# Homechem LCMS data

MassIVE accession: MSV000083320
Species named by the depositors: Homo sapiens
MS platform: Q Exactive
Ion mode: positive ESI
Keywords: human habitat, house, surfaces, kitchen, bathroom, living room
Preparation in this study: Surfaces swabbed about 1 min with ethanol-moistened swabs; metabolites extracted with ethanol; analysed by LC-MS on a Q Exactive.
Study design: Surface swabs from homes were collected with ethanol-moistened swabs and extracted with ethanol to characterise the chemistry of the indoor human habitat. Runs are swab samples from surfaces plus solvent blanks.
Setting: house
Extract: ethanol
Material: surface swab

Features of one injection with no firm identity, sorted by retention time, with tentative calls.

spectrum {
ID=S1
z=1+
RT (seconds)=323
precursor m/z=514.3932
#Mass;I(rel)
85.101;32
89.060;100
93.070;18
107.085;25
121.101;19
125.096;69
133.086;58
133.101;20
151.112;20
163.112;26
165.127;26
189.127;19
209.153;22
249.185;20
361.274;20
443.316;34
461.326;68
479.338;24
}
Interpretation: Tentative composition C25H56NO9+. A better scan would help confirm this.
Peak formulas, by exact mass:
249.185 = C16H25O2+
209.153 = C13H21O2+
189.127 = C13H17O+
165.127 = C11H17O+
163.112 = C11H15O+
151.112 = C10H15O+
133.101 = C10H13+
133.086 = C6H13O3+
125.096 = C8H13O+
121.101 = C9H13+
107.085 = C8H11+
93.070 = C7H9+
89.060 = C4H9O2+
85.101 = C6H13+
Ranked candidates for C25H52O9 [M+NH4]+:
CCCCCCCCCOCCOCCOCCOCCOCCOCCOCCOCCO 34%
not listed 66%

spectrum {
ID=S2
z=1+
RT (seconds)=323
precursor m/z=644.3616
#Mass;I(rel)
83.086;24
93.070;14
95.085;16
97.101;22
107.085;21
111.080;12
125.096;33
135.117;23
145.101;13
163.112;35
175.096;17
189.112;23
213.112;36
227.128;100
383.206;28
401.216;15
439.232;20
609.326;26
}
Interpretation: Formula candidates: C32H54NO12+, score 0.18. Mass differences fit H2O + NH3 to 609.326. Small ions: 163.112 C11H15O+, 145.101 C11H13+, 135.117 C10H15+, 125.096 C8H13O+, 111.080 C7H11O+, 107.085 C8H11+, 97.101 C7H13+, 95.085 C7H11+, 93.070 C7H9+, 83.086 C6H11+.

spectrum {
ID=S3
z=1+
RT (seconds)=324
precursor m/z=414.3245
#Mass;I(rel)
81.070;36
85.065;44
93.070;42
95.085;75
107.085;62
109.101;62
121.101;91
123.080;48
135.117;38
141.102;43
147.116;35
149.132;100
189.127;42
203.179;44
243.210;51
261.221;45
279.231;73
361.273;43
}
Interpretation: Small ions: 149.132 C11H17+, 147.116 C11H15+, 141.102 C7H13N2O+, 135.117 C10H15+, 123.080 C8H11O+, 121.101 C9H13+, 109.101 C8H13+, 107.085 C8H11+, 95.085 C7H11+, 93.070 C7H9+, 85.065 C5H9O+, 81.070 C6H9+.

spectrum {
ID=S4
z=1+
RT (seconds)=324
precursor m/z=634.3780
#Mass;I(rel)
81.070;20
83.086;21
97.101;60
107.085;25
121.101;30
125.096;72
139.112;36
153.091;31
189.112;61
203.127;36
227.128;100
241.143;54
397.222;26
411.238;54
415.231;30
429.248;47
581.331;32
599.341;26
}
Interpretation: Tentative composition C31H56NO12+.
Peak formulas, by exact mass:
599.341 = C31H51O11+ (H2O + NH3 lost)
581.331 = C31H49O10+ (2 H2O + NH3 lost)
429.248 = C22H37O8+
415.231 = C21H35O8+
411.238 = C22H35O7+
397.222 = C21H33O7+
241.143 = C13H21O4+
227.128 = C12H19O4+
203.127 = C10H19O4+
189.112 = C9H17O4+
153.091 = C9H13O2+
139.112 = C9H15O+
125.096 = C8H13O+
121.101 = C9H13+
107.085 = C8H11+
97.101 = C7H13+
83.086 = C6H11+
81.070 = C6H9+

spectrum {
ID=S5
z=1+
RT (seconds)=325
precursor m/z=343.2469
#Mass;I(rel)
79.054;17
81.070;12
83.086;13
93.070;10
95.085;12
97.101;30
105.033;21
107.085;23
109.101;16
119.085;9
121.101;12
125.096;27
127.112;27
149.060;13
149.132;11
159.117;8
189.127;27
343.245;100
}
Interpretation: Formula candidates: C19H35O5+, score 0.65. If right, neutral C19H34O5, [M+H]+. Under C19H35O5+: assigned ions: 159.117 C12H15+, 149.132 C11H17+, 149.060 C9H9O2+, 127.112 C8H15O+, 125.096 C8H13O+, 121.101 C9H13+, 119.085 C9H11+, 109.101 C8H13+, 107.085 C8H11+, 105.033 C7H5O+, 97.101 C7H13+, 95.085 C7H11+, 93.070 C7H9+, 83.086 C6H11+, 81.070 C6H9+, 79.054 C6H7+.

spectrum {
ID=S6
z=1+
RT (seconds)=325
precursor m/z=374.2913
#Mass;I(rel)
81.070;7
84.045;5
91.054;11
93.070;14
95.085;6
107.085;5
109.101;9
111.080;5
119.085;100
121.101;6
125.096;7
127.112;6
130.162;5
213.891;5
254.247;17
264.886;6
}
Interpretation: Tentative composition C20H40NO5+. A better scan would help confirm this.
Peak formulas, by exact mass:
254.247 = C16H32NO+ (C4H8O4 lost)
127.112 = C8H15O+
125.096 = C8H13O+
121.101 = C9H13+
119.085 = C9H11+
111.080 = C7H11O+
109.101 = C8H13+
107.085 = C8H11+
95.085 = C7H11+
93.070 = C7H9+
91.054 = C7H7+
81.070 = C6H9+

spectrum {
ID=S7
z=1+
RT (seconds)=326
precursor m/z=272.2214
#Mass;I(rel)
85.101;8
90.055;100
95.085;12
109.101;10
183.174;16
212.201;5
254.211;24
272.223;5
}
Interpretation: Likely 2-(dodecanoylamino)propanoic acid, CCCCCCCCCCCC(=O)NC(C)C(=O)O or a close isomer (C15H29NO3, [M+H]+).
Peak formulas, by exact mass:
272.223 = C15H30NO3+ (precursor)
254.211 = C15H28NO2+ (H2O lost)
212.201 = C13H26NO+ (C2H4O2 lost)
183.174 = C12H23O+ (C3H7NO2 lost)
109.101 = C8H13+ (C7H17NO3 lost)
95.085 = C7H11+ (C8H19NO3 lost)
90.055 = C3H8NO2+ (C12H22O lost)
85.101 = C6H13+ (C9H17NO3 lost)
Ranked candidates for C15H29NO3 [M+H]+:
2-(dodecanoylamino)propanoic acid, CCCCCCCCCCCC(=O)NC(C)C(=O)O 40%
N-Dodecanoyl-N-methylglycine, CCCCCCCCCCCC(=O)N(C)CC(=O)O 17%
not listed 43%

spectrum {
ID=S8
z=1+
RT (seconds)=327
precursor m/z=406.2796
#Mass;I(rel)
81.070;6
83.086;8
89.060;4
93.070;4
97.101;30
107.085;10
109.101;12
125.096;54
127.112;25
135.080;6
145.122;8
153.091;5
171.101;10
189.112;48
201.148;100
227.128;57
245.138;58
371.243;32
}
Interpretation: Tentative composition C20H40NO7+.
Peak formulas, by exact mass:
371.243 = C20H35O6+ (H2O + NH3 lost)
245.138 = C12H21O5+ (C8H19NO2 lost)
201.148 = C11H21O3+
189.112 = C9H17O4+
171.101 = C9H15O3+
153.091 = C9H13O2+
145.122 = C8H17O2+
135.080 = C9H11O+
127.112 = C8H15O+
125.096 = C8H13O+
109.101 = C8H13+
107.085 = C8H11+
97.101 = C7H13+
93.070 = C7H9+
89.060 = C4H9O2+
83.086 = C6H11+
81.070 = C6H9+

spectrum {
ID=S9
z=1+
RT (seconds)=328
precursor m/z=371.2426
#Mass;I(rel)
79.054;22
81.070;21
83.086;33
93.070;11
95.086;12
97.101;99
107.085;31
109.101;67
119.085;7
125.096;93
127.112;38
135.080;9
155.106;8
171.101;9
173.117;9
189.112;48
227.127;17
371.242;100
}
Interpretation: Ion C20H35O6+, likely [M+H]+ of C20H34O6; structure open.
Peak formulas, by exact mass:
371.242 = C20H35O6+ (precursor)
227.127 = C12H19O4+ (C8H16O2 lost)
189.112 = C9H17O4+ (C11H18O2 lost)
173.117 = C9H17O3+ (C11H18O3 lost)
171.101 = C9H15O3+
155.106 = C9H15O2+
135.080 = C9H11O+
127.112 = C8H15O+
125.096 = C8H13O+
119.085 = C9H11+
109.101 = C8H13+
107.085 = C8H11+
97.101 = C7H13+
95.086 = C7H11+
93.070 = C7H9+
83.086 = C6H11+
81.070 = C6H9+
79.054 = C6H7+

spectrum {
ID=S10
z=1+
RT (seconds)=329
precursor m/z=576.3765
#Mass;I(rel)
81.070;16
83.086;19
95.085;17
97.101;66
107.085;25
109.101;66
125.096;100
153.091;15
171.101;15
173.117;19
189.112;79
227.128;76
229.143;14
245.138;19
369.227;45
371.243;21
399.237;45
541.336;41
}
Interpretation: Tentative composition C29H54NO10+.
Peak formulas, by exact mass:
541.336 = C29H49O9+ (H2O + NH3 lost)
399.237 = C21H35O7+ (C8H19NO3 lost)
371.243 = C20H35O6+
369.227 = C20H33O6+
245.138 = C12H21O5+
229.143 = C12H21O4+
227.128 = C12H19O4+
189.112 = C9H17O4+
173.117 = C9H17O3+
171.101 = C9H15O3+
153.091 = C9H13O2+
125.096 = C8H13O+
109.101 = C8H13+
107.085 = C8H11+
97.101 = C7H13+
95.085 = C7H11+
83.086 = C6H11+
81.070 = C6H9+

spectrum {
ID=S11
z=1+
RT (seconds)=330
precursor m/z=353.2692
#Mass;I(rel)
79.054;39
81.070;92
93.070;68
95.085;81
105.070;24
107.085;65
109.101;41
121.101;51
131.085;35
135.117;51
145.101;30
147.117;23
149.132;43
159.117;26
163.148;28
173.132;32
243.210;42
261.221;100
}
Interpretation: Tentatively the lipid MG 18:3 (C21H36O4, [M+H]+).
Peak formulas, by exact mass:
261.221 = C18H29O+ (C3H8O3 lost)
243.210 = C18H27+ (C3H10O4 lost)
173.132 = C13H17+ (C8H20O4 lost)
163.148 = C12H19+ (C9H18O4 lost)
159.117 = C12H15+ (C9H22O4 lost)
149.132 = C11H17+
147.117 = C11H15+
145.101 = C11H13+
135.117 = C10H15+
131.085 = C10H11+
121.101 = C9H13+
109.101 = C8H13+
107.085 = C8H11+
105.070 = C8H9+
95.085 = C7H11+
93.070 = C7H9+
81.070 = C6H9+
79.054 = C6H7+

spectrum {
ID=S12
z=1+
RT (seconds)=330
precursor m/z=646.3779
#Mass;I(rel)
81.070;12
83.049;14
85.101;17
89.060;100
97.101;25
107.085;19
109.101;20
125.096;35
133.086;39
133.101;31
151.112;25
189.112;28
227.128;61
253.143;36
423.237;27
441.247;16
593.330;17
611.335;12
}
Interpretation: Formula candidates: C32H56NO12+, score 0.22. Small ions: 151.112 C10H15O+, 133.101 C10H13+, 133.086 C6H13O3+, 125.096 C8H13O+, 109.101 C8H13+, 107.085 C8H11+, 97.101 C7H13+, 89.060 C4H9O2+, 85.101 C6H13+, 83.049 C5H7O+, 81.070 C6H9+. Often a marker: 133.086 (polyethylene glycol unit), 89.060 (polyethylene glycol unit); isomers are possible.

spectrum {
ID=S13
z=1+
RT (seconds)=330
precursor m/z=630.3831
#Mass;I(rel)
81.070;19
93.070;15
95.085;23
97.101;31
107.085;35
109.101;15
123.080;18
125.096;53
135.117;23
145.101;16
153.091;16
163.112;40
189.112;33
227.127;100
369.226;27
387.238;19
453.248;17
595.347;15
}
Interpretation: Ion C32H56NO11+, likely [M+NH4]+ of C32H52O11; structure open.
Peak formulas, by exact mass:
595.347 = C32H51O10+ (H2O + NH3 lost)
453.248 = C24H37O8+ (C8H19NO3 lost)
387.238 = C20H35O7+
369.226 = C20H33O6+
227.127 = C12H19O4+
189.112 = C9H17O4+
163.112 = C11H15O+
153.091 = C9H13O2+
145.101 = C11H13+
135.117 = C10H15+
125.096 = C8H13O+
123.080 = C8H11O+
109.101 = C8H13+
107.085 = C8H11+
97.101 = C7H13+
95.085 = C7H11+
93.070 = C7H9+
81.070 = C6H9+

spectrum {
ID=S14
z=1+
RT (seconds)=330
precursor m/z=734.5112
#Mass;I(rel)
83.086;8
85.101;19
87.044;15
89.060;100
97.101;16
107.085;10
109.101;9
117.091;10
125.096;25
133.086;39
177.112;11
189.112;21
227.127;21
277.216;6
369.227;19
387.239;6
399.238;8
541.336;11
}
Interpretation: Small ions: 133.086 C6H13O3+, 125.096 C8H13O+, 117.091 C6H13O2+, 109.101 C8H13+, 107.085 C8H11+, 97.101 C7H13+, 89.060 C4H9O2+, 87.044 C4H7O2+, 85.101 C6H13+, 83.086 C6H11+. Often a marker: 133.086 (polyethylene glycol unit), 89.060 (polyethylene glycol unit); isomers are possible.

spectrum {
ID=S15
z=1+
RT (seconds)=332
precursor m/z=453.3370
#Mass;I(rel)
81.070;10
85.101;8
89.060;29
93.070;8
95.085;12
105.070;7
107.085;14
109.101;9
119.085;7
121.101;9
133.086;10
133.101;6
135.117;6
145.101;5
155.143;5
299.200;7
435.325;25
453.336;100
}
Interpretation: Tentative composition C30H45O3+. A better scan would help confirm this.
Peak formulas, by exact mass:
453.336 = C30H45O3+ (precursor)
435.325 = C30H43O2+ (H2O lost)
299.200 = C20H27O2+ (C10H18O lost)
155.143 = C10H19O+
145.101 = C11H13+
135.117 = C10H15+
133.101 = C10H13+
121.101 = C9H13+
119.085 = C9H11+
109.101 = C8H13+
107.085 = C8H11+
105.070 = C8H9+
95.085 = C7H11+
93.070 = C7H9+
85.101 = C6H13+
81.070 = C6H9+
